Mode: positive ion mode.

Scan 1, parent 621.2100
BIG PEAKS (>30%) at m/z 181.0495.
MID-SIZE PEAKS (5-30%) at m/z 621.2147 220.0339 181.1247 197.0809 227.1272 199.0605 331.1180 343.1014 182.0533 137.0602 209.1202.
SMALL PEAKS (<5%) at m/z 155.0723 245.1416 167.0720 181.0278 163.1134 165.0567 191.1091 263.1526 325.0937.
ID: Ion C28H38NaO14+, likely [M+Na]+ of C28H38O14; structure open. This scan alone may not settle the call. Confidence 0.79. Elutes at 157 s.
Peak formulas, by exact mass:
  137.0602: C8H9O2+
  181.0495: C9H9O4+
  197.0809: C10H13O4+
  199.0605: C9H11O5+
  331.1180: C18H19O6+
  621.2147: precursor

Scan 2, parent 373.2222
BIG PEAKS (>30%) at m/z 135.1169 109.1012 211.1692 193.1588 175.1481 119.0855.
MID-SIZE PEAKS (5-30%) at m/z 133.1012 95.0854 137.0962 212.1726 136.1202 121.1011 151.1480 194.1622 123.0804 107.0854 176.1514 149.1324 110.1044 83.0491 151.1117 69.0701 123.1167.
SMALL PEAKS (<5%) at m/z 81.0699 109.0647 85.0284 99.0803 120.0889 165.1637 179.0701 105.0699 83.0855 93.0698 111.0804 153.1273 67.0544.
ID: Ion C19H33O7+, likely [M+H]+ of C19H32O7; structure open. Likely class: Fatty Acyls. Confidence 0.98. Elutes at 159 s.
Chance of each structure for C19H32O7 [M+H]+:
  CC1=CC(=O)CC(C)(C)C1CCC(C)OC1OC(CO)C(O)C(O)C1O, p=12%
  something else, p=88%
Peak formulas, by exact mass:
  69.0701: C5H9+
  81.0699: C6H9+
  83.0491: C5H7O+
  85.0284: C4H5O2+
  95.0854: C7H11+
  99.0803: C6H11O+
  107.0854: C8H11+
  109.0647: C7H9O+
  109.1012: C8H13+
  119.0855: C9H11+
  121.1011: C9H13+
  123.1167: C9H15+
  133.1012: C10H13+
  135.1169: C10H15+
  137.0962: C9H13O+
  149.1324: C11H17+
  151.1117: C10H15O+
  151.1480: C11H19+
  175.1481: C13H19+
  193.1588: C13H21O+
  211.1692: C13H23O2+

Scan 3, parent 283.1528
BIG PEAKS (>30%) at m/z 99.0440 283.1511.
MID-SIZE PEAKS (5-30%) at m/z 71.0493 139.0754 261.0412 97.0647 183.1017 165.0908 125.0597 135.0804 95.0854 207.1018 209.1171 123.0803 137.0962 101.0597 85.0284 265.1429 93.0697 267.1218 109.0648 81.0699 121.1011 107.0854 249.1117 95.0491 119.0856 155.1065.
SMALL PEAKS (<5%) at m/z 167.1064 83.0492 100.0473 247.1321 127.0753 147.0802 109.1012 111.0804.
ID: Ion formula probably C15H23O5+. Another ion of the same compound would help confirm this. Confidence 0.79. Elutes at 156 s.
Peak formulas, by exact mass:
  71.0493: C4H7O+
  81.0699: C6H9+
  83.0492: C5H7O+
  85.0284: C4H5O2+
  93.0697: C7H9+
  95.0491: C6H7O+
  95.0854: C7H11+
  97.0647: C6H9O+
  99.0440: C5H7O2+
  101.0597: C5H9O2+
  107.0854: C8H11+
  109.0648: C7H9O+
  109.1012: C8H13+
  111.0804: C7H11O+
  119.0856: C9H11+
  121.1011: C9H13+
  125.0597: C7H9O2+
  127.0753: C7H11O2+
  135.0804: C9H11O+
  137.0962: C9H13O+
  139.0754: C8H11O2+
  147.0802: C10H11O+
  155.1065: C9H15O2+
  165.0908: C10H13O2+
  167.1064: C10H15O2+
  183.1017: C10H15O3+
  207.1018: C12H15O3+ loss of C3H8O2
  209.1171: C12H17O3+ loss of C3H6O2
  247.1321: C15H19O3+ loss of 2 H2O
  249.1117: C14H17O4+ loss of CH6O
  265.1429: C15H21O4+ loss of H2O
  267.1218: C14H19O5+ loss of CH4
  283.1511: precursor

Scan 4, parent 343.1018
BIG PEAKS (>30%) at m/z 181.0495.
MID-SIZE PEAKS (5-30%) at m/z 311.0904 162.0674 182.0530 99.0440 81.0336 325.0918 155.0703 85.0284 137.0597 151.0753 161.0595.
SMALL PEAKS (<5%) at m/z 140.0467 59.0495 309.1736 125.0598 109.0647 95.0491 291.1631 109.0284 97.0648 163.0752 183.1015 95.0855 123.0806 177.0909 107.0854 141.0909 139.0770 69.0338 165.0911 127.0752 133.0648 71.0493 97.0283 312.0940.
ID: Ion C15H19O9+, likely [M+H]+ of C15H18O9; structure open. Confidence 0.79. Elutes at 159 s.
Peak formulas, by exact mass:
  59.0495: C3H7O+
  81.0336: C5H5O+
  85.0284: C4H5O2+
  95.0491: C6H7O+
  97.0648: C6H9O+
  99.0440: C5H7O2+
  109.0284: C6H5O2+
  109.0647: C7H9O+
  125.0598: C7H9O2+
  137.0597: C8H9O2+
  151.0753: C9H11O2+
  155.0703: C8H11O3+
  161.0595: C10H9O2+
  163.0752: C10H11O2+
  181.0495: C9H9O4+
  325.0918: C15H17O8+ loss of H2O

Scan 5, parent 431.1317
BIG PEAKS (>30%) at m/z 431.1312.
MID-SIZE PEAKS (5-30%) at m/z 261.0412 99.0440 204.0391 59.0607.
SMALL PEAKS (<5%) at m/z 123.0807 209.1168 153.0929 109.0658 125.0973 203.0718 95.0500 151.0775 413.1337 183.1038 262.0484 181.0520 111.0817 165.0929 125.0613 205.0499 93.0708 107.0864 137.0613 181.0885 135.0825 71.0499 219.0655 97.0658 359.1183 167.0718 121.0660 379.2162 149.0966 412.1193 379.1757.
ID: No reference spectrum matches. Formula: undetermined. Small ions: 121.0660 C8H9O+, 111.0817 C7H11O+, 109.0658 C7H9O+, 107.0864 C8H11+, 97.0658 C6H9O+, 95.0500 C6H7O+, 93.0708 C7H9+, 71.0499 C4H7O+, 59.0607 C2H7N2+. Elutes at 159 s.

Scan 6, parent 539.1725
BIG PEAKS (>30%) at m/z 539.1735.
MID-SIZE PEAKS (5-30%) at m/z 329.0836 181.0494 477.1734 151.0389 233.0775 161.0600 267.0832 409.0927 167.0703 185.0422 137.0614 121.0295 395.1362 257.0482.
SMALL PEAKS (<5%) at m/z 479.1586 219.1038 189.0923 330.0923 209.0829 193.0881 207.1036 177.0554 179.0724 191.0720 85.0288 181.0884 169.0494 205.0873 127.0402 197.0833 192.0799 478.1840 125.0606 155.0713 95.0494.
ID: Tentatively COc1cc(C=CCO)cc(OC)c1OC1OC(COC(=O)CC(C)(O)CC(=O)O)C(O)C(O)C1O or a related isomer (C23H32O13, [M+Na]+). Confidence 0.51. Elutes at 155 s.
Chance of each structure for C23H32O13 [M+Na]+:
  COc1cc(C=CCO)cc(OC)c1OC1OC(COC(=O)CC(C)(O)CC(=O)O)C(O)C(O)C1O, p=32%
  COc1cc(CC=COC2OC(COC(=O)CC(C)(O)CC(=O)O)C(O)C(O)C2O)cc(OC)c1O (in silico), p=3%
  something else, p=65%
Peak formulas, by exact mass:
  85.0288: C4H5O2+
  95.0494: C6H7O+
  121.0295: C7H5O2+
  125.0606: C7H9O2+
  127.0402: C6H7O3+
  151.0389: C8H7O3+
  155.0713: C8H11O3+
  161.0600: C10H9O2+
  167.0703: C9H11O3+
  169.0494: C8H9O4+
  177.0554: C10H9O3+
  181.0494: C9H9O4+
  185.0422: C6H10NaO5+
  189.0923: C12H13O2+
  205.0873: C12H13O3+
  233.0775: C11H14NaO4+
  267.0832: C11H16NaO6+
  329.0836: C12H18NaO9+
  395.1362: C19H23O9+
  477.1734: C22H30NaO10+ loss of CH2O3
  479.1586: C23H27O11+ loss of H5NaO2
  539.1735: precursor

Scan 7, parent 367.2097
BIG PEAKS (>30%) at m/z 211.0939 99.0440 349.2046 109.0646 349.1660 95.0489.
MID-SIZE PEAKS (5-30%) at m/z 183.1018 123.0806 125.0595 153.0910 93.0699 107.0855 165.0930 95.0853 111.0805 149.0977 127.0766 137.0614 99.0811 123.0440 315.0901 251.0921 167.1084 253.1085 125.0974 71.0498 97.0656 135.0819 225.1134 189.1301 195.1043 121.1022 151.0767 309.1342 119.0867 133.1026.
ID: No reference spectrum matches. Formula: undetermined. Small ions: 127.0766 C7H11O2+, 121.1022 C9H13+, 119.0867 C9H11+, 107.0855 C8H11+, 99.0811 C6H11O+, 97.0656 C6H9O+, 95.0853 C7H11+, 93.0699 C7H9+, 71.0498 C4H7O+. Elutes at 158 s.

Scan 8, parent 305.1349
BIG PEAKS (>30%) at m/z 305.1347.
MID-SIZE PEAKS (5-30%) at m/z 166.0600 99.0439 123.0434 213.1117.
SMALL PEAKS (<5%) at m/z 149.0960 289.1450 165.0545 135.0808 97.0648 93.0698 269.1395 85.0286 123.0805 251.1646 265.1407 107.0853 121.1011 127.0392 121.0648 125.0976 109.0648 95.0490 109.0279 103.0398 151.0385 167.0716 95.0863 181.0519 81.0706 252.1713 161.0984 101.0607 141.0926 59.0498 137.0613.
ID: Ion formula probably C15H22NaO5+. Confidence 0.86. Elutes at 158 s.
Chance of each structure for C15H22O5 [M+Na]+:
  Octyl gallate, CCCCCCCCOC(=O)c1cc(O)c(O)c(O)c1, p=11%
  something else, p=89%
Peak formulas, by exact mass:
  59.0498: C3H7O+
  81.0706: C6H9+
  85.0286: C4H5O2+
  93.0698: C7H9+
  95.0490: C6H7O+
  95.0863: C7H11+
  97.0648: C6H9O+
  99.0439: C5H7O2+
  101.0607: C5H9O2+
  103.0398: C4H7O3+
  107.0853: C8H11+
  109.0279: C6H5O2+
  109.0648: C7H9O+
  121.0648: C8H9O+
  121.1011: C9H13+
  123.0434: C7H7O2+
  127.0392: C6H7O3+
  135.0808: C9H11O+
  149.0960: C10H13O+
  151.0385: C8H7O3+
  165.0545: C9H9O3+
  167.0716: C9H11O3+
  213.1117: C11H17O4+ loss of C4H5NaO
  269.1395: C14H21O5+ loss of CHNa
  305.1347: precursor

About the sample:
Species: Homo sapiens
MS platform: Q Exactive
Preparation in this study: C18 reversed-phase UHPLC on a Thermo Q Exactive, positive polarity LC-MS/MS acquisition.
Sample: material: feces; method: C18 RP-UHPLC, positive mode, Q Exactive
Study: ONR HumanStudy
Tags: Sleep
